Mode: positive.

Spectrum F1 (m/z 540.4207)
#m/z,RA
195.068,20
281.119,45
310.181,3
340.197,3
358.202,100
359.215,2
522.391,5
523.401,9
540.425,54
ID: Best ion formula, uncertain: C31H58NO6+. This scan alone may not settle the call. Retention 19.9 min.

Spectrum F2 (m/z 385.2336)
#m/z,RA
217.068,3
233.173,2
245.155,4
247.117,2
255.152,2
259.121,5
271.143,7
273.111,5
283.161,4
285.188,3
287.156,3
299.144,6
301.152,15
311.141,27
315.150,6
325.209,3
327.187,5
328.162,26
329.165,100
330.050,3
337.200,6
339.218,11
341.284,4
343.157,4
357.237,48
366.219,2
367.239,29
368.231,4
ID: Best ion formula, uncertain: C24H33O4+. This scan alone may not settle the call. Some main peaks are unassigned, so the spectrum may be mixed. Retention 20.0 min.

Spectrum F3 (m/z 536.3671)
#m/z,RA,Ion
184.000,21,C3H7NO6P+
280.997,4,
364.224,9,C17H35NO5P+
379.116,3,
395.260,2,
501.273,3,
503.071,7,
517.506,2,
518.355,100,C27H53NO6P+
519.183,24,
520.167,2,
520.919,5,
ID: Tentatively the lipid LPC 19:1 (C27H54NO7P, [M+H]+). This scan alone may not settle the call. Estimated probability 0.59. Retention 20.1 min.

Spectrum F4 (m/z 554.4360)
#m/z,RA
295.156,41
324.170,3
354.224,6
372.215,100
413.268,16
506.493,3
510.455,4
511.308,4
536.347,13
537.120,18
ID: The ion is C32H60NO6+. This scan alone may not settle the call. Some main peaks are unassigned, so the spectrum may be mixed. Retention 20.1 min.

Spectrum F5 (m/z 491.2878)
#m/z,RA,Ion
193.157,7,C13H21O+
305.091,12,C16H18O4P+
309.086,4,
323.101,39,C16H20O5P+
361.153,46,C20H26O4P+
379.163,100,C20H28O5P+
389.224,3,
417.215,11,C24H34O4P+
435.225,73,C24H36O5P+
491.287,27,C28H44O5P+ (precursor)
ID: Ion C28H44O5P+, likely [M+H]+ of C28H43O5P; structure open. Estimated probability 0.85. Retention 20.3 min.

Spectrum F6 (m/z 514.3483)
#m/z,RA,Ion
121.064,11,C8H9O+
129.090,4,C7H13O2+
133.085,8,
149.095,11,C10H13O+
161.095,37,C11H13O+
165.090,29,C10H13O2+
203.105,15,C13H15O2+
205.156,6,C14H21O+
213.053,9,C13H9O3+
221.115,7,C13H17O3+
233.150,7,
255.063,26,C15H11O4+
267.135,5,C18H19O2+
269.115,54,C17H17O3+
270.277,10,C17H36NO+
273.072,15,C15H13O5+
277.177,18,C17H25O3+
283.134,5,
291.191,5,
303.227,10,
311.125,80,
315.176,4,
315.228,5,C21H31O2+
323.198,5,C22H27O2+
325.177,66,C21H25O3+
329.135,61,C19H21O5+
361.268,79,
362.271,22,
367.187,48,
381.240,12,C25H33O3+
385.197,84,C23H29O5+
385.305,16,C26H41O2+
386.303,5,C25H40NO2+
441.258,9,
443.345,100,
444.349,39,
ID: Ion C31H48NO5+, likely [M+NH4]+ of C31H44O5; structure open. Estimated probability 0.75. Retention 20.4 min.

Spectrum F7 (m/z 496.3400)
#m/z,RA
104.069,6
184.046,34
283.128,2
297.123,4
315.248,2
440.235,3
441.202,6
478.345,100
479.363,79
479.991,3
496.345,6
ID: Best ion formula, uncertain: C31H46NO4+. This ion alone may not settle the call. Some main peaks are unassigned, so the spectrum may be mixed. Retention 20.4 min.

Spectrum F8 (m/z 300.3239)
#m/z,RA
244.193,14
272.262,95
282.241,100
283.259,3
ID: The ion is C19H42NO+. This scan alone may not settle the call. Some main peaks are unassigned, so the spectrum may be mixed. Retention 20.4 min.

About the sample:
Sample origin: Homo sapiens
Mass spectrometer: LTQ Orbitrap Velos
Preparation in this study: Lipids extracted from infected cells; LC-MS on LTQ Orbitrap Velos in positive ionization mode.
Run details: material: cells; strain: 2B4; time: 72 h post-infection; dose: MOI 5; treatment: mock infection; method: lipidomics, positive ionization, LTQ Orbitrap Velos
Title: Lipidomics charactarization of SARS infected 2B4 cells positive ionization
